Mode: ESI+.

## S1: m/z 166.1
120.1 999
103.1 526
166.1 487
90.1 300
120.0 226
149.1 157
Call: Likely Phenylalanine, NC(Cc1ccccc1)C(=O)O (C9H11NO2, [M+H]+). Confidence 0.90. RT = 0.8 min.
Possible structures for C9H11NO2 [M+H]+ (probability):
90% Phenylalanine, NC(Cc1ccccc1)C(=O)O
10% not listed

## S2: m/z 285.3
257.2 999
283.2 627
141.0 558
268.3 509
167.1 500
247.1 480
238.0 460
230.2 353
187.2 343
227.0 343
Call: Tentatively ethyl hexadecanoate, CCCCCCCCCCCCCCCC(=O)OCC or a related isomer (C18H36O2, [M+H]+). RT = 1.5 min

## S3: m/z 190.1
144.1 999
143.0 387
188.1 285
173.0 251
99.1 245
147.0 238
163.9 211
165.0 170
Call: Ion formula probably C8H16NO4+. RT = 2.4 min

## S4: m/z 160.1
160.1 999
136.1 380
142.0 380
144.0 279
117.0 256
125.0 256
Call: Ion formula probably C8H18NO2+. RT = 2.4 min

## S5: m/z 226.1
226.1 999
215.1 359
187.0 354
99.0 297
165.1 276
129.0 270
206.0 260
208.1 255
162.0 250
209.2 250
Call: Ion formula probably C9H17NNaO4+. Another ion of the same compound would help confirm this. RT = 2.9 min

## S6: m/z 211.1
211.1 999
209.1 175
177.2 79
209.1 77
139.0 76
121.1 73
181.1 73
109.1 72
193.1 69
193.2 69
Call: The ion is C9H16NaO4+. Another ion of the same compound would help confirm this. RT = 3.3 min

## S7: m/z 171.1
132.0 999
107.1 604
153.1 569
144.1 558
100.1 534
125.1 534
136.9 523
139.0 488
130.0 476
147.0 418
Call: Ion formula probably C9H15O3+. Another ion of the same compound would help confirm this. RT = 3.3 min

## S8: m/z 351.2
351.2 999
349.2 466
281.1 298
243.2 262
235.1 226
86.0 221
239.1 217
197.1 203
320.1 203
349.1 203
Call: Ion formula probably C18H32NaO5+. This spectrum alone may not be enough to confirm it. RT = 3.6 min

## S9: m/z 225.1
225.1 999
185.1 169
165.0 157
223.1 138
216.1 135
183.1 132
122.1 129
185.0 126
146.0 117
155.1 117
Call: Ion formula probably C10H18NaO4+. Another ion of the same compound would help confirm this. RT = 4.0 min

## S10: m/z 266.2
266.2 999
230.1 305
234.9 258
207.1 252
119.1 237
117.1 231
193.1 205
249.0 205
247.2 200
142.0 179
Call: Ion formula probably C13H25NNaO3+. Another ion of the same compound would help confirm this. RT = 4.2 min

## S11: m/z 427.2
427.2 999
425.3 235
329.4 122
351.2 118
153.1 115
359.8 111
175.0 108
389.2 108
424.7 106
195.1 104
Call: Ion formula probably C21H34F2NaO5+. Another ion of the same compound would help confirm this. RT = 4.3 min

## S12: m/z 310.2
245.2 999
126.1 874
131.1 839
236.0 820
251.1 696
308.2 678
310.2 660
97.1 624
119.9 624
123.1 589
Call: Ion formula probably C16H33NNaO3+. Another ion of the same compound would help confirm this. RT = 4.5 min

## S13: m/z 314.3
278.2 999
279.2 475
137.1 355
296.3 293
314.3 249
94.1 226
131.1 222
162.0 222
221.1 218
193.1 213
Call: Ion formula probably C18H36NO3+. This scan alone may not settle the call. RT = 4.7 min

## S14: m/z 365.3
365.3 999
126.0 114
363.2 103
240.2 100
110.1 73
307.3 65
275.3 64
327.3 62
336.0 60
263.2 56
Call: Ion formula probably C19H38N2NaO3+. This scan alone may not settle the call. RT = 4.8 min

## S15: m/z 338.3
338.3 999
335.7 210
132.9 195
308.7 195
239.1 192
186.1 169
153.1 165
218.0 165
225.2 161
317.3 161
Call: Ion formula probably C18H37NNaO3+. Another ion of the same compound would help confirm this. RT = 5.0 min

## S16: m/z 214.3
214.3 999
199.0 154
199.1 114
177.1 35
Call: Ion formula probably C14H32N+. RT = 5.1 min

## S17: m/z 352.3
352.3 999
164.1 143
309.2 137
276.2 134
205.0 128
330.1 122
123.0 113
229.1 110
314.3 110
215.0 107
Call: Ion formula probably C19H39NNaO3+. Another ion of the same compound would help confirm this. RT = 5.2 min

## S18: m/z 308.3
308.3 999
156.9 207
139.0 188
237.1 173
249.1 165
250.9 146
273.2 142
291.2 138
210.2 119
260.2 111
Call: Ion formula probably C17H35NNaO2+. Another ion of the same compound would help confirm this. RT = 5.3 min

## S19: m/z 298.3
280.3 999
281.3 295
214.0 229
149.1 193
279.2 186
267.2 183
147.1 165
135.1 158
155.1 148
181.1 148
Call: Ion formula probably C18H36NO2+. RT = 5.4 min

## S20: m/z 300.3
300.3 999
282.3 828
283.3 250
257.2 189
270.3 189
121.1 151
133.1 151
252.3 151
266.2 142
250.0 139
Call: Ion formula probably C18H38NO2+. RT = 5.5 min

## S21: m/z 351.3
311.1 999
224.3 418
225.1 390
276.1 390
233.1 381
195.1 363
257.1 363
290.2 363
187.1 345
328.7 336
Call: Ion formula probably C19H40N2NaO2+. Another ion of the same compound would help confirm this. RT = 5.5 min

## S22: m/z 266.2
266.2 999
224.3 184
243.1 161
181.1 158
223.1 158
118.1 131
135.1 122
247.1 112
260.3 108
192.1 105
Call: Ion formula probably C14H29NNaO2+. Another ion of the same compound would help confirm this. RT = 5.5 min

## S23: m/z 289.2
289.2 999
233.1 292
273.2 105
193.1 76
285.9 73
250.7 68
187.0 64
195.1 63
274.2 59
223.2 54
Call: Ion formula probably C12H27NaO4P+. This scan alone may not settle the call. RT = 6.0 min

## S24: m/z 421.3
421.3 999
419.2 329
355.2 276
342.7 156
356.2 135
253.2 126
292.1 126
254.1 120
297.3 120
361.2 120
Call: The ion is C23H46N2NaO3+. Another ion of the same compound would help confirm this. RT = 6.0 min

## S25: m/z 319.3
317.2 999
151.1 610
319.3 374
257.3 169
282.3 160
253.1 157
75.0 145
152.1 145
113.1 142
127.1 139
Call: Ion formula probably C18H39O4+. This scan alone may not settle the call. RT = 6.3 min

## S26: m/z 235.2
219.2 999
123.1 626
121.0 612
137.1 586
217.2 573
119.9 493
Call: Ion formula probably C16H27O+. Another ion of the same compound would help confirm this. RT = 7.0 min

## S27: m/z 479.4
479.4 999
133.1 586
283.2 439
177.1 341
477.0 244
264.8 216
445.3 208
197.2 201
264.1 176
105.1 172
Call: Ion formula probably C26H55O7+. RT = 7.6 min

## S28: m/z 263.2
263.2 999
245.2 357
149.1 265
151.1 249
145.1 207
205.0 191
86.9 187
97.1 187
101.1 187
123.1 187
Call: Ion formula probably C18H31O+. RT = 7.7 min

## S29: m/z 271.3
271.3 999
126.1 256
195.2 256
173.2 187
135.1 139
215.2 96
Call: Ion formula probably C17H35O2+. This scan alone may not settle the call. RT = 8.1 min

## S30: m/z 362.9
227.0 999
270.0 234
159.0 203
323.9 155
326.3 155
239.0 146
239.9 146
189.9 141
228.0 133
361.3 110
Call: Likely inorganic or metal-containing ion. Confidence 0.65. RT = 8.4 min

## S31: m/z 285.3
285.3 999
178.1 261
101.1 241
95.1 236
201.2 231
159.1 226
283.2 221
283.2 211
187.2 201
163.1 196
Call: Ion formula probably C18H37O2+. This scan alone may not settle the call. RT = 8.4 min

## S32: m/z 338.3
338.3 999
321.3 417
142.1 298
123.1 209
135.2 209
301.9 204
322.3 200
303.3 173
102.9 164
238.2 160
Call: Ion formula probably C22H44NO+. This scan alone may not settle the call. RT = 8.5 min

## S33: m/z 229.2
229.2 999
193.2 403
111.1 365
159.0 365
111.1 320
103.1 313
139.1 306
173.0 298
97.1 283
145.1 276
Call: Ion formula probably C14H29O2+. May be an in-source fragment. RT = 8.5 min

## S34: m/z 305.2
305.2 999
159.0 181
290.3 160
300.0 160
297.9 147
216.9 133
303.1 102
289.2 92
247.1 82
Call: Ion formula probably C18H34NaO2+. Another ion of the same compound would help confirm this. RT = 8.6 min

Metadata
Source: Homo sapiens
Mass spectrometer: maXis
Preparation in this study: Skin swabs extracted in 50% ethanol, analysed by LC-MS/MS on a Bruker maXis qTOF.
Sample: time: day 1; material: facial skin swab
Dataset: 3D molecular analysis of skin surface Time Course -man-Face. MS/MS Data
